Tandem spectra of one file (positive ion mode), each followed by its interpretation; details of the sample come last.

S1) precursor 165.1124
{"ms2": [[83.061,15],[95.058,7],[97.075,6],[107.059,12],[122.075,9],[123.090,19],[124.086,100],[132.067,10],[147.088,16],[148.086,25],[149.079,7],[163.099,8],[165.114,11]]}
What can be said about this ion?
Losses from the precursor: NH3 to 148.086. Main product ions: 148.086 C8H10N3+, 124.086 C6H10N3+, 107.059 C6H7N2+, 97.075 C5H9N2+, 83.061 C4H7N2+. Best ion formula, uncertain: C8H13N4+. Observed at 787 s.

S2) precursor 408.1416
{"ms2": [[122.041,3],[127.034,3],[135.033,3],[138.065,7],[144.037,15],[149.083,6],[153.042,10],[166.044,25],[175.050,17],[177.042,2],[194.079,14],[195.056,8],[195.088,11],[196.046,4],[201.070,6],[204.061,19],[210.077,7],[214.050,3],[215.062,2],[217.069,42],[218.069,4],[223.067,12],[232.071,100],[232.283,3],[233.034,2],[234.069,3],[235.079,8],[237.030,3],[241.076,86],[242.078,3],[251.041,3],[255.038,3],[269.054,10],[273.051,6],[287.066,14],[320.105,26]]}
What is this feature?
By mass alone: 138.065 C6H8N3O+. Formula candidates: C18H22N3O8+ 0.08. Observed at 124 s.

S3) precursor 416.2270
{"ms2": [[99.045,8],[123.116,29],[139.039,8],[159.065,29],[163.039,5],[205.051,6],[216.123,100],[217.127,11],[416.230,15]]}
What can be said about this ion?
Main product ions: 216.123 C10H18NO4+, 163.039 C9H7O3+, 159.065 C7H11O4+, 139.039 C7H7O3+, 123.116 C9H15+, 99.045 C5H7O2+. C20H34NO8+; most likely C20H33NO8 as [M+H]+. No structure assigned. Observed at 204 s.
Ranked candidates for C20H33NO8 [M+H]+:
- 0.13 COC(=O)CCC(=O)OCCN1C(C)(C)CC(OC(=O)CCC(=O)O)CC1(C)C (in silico)
- 0.87 none of these

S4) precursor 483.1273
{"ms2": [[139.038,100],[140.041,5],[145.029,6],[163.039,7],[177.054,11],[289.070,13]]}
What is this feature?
Main product ions: 289.070 C15H13O6+, 177.054 C10H9O3+, 163.039 C9H7O3+, 139.038 C7H7O3+. Tentatively Epigallocatechin-3-O-ferulate, COc1cc(C=CC(=O)OC2Cc3c(O)cc(O)cc3OC2c2cc(O)c(O)c(O)c2)ccc1O or a related isomer (C25H22O10, [M+H]+). Class: Flavonoids. Observed at 252 s.
Ranked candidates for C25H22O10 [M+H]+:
- 0.36 Epigallocatechin-3-O-ferulate, COc1cc(C=CC(=O)OC2Cc3c(O)cc(O)cc3OC2c2cc(O)c(O)c(O)c2)ccc1O
- 0.64 none of these

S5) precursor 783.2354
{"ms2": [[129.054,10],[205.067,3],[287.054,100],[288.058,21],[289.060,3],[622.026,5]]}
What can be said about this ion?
Fragment formulas: 287.054 C15H11O6+, 129.054 C6H9O3+. Best ion formula, uncertain: C35H43O20+. Observed at 246 s.
Ranked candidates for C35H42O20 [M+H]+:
- 0.16 CC(=O)OC1C(C)OC(Oc2cc(O)c3c(=O)c(OC4OC(COC5OC(C)C(O)C(O)C5O)C(O)C(O)C4O)c(-c4ccc(O)cc4)oc3c2)C(O)C1O
- 0.07 COC(=O)C(C)OC(OC1C(Oc2c(-c3ccc(O)cc3)oc3cc(OC4OC(C)C(O)C(O)C4O)cc(O)c3c2=O)OC(C)C(O)C1O)C(O)C(=O)OC
- 0.77 none of these

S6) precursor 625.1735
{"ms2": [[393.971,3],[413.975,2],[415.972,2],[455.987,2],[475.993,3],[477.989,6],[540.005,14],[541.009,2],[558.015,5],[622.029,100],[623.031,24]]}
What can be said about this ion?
The ion is C28H33O16+. Much of the strong signal is not assigned to this ion. Observed at 239 s.

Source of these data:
Organism or sample type: Camellia sinensis
MS platform: maXis
Preparation in this study: Tea brewed in hot water or dry leaves extracted in ethanol-water (FoodOmics protocol); C18 reversed-phase UHPLC, Bruker maXis Impact HD, ESI positive mode, MS and MS/MS.
Sample: brand: Lipton; method: C18 RP-UHPLC, maXis Impact HD, ESI positive; strain: Matcha tea; material: brewed tea beverage; time: 240 minutes brewing; extract: ethanol-water (9:1)
Data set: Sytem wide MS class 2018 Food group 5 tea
